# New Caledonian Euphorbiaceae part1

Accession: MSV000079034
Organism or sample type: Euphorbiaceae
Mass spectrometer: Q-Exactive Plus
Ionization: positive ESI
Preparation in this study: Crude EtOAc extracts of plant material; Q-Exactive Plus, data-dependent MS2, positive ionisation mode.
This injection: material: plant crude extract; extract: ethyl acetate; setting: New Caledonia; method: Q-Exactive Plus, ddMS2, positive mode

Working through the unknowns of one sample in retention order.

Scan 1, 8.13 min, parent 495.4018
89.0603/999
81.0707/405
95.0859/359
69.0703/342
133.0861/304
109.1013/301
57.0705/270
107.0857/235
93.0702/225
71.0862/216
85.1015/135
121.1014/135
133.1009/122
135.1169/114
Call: Low-mass fragments fit 109.1013 C8H13+, 107.0857 C8H11+, 95.0859 C7H11+, 93.0702 C7H9+, 89.0603 C4H9O2+, 85.1015 C6H13+, 69.0703 C5H9+, 57.0705 C4H9+. Formula: undetermined. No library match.

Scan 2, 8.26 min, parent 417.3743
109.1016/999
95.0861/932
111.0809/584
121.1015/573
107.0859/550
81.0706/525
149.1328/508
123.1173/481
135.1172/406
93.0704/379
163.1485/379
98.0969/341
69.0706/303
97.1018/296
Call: Low-mass fragments fit 163.1485 C12H19+, 149.1328 C11H17+, 111.0809 C7H11O+, 109.1016 C8H13+, 107.0859 C8H11+, 98.0969 C6H12N+, 97.1018 C7H13+, 95.0861 C7H11+, 93.0704 C7H9+, 81.0706 C6H9+. Formula: undetermined. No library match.

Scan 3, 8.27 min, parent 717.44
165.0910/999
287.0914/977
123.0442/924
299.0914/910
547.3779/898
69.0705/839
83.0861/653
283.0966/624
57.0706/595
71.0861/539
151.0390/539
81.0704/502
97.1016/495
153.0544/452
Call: Low-mass fragments fit 153.0544 C8H9O3+, 123.0442 C7H7O2+, 97.1016 C7H13+, 83.0861 C6H11+, 81.0704 C6H9+, 71.0861 C5H11+, 69.0705 C5H9+. Formula: undetermined. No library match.

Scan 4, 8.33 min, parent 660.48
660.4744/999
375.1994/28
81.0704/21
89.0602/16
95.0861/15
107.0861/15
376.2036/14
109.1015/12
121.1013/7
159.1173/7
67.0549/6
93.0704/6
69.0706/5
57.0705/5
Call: Low-mass fragments fit 109.1015 C8H13+, 107.0861 C8H11+, 95.0861 C7H11+, 93.0704 C7H9+, 89.0602 C4H9O2+, 81.0704 C6H9+, 57.0705 C4H9+. Formula: undetermined. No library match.

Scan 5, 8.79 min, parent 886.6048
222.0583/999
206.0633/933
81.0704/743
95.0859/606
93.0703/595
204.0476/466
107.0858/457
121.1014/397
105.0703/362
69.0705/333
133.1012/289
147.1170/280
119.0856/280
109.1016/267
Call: Low-mass fragments fit 119.0856 C9H11+, 109.1016 C8H13+, 107.0858 C8H11+, 105.0703 C8H9+, 95.0859 C7H11+, 93.0703 C7H9+, 81.0704 C6H9+, 69.0705 C5H9+. Formula: undetermined. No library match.

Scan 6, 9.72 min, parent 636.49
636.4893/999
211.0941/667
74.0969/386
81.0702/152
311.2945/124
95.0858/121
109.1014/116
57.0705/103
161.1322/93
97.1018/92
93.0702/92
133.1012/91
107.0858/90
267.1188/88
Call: Low-mass fragments fit 161.1322 C12H17+, 109.1014 C8H13+, 107.0858 C8H11+, 97.1018 C7H13+, 95.0858 C7H11+, 93.0702 C7H9+, 81.0702 C6H9+, 74.0969 C4H12N+, 57.0705 C4H9+. Formula: undetermined. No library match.

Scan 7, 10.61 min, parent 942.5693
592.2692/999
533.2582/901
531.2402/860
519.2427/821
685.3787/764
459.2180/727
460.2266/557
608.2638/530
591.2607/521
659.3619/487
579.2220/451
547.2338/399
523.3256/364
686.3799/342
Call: Formula: undetermined. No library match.
